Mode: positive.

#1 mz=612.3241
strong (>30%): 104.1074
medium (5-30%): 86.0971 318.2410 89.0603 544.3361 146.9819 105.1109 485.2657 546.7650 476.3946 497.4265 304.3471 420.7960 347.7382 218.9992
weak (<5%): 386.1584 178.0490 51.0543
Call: Low-mass fragments fit 104.1074 C5H14NO+, 89.0603 C4H9O2+, 86.0971 C5H12N+. No confident formula. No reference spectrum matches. tR 5.4 min.

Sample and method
Source: Homo sapiens
MS platform: Q Exactive
Study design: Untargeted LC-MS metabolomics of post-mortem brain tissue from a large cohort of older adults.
Material: brain tissue
Data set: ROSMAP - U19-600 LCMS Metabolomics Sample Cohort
Tags: brain
Accession: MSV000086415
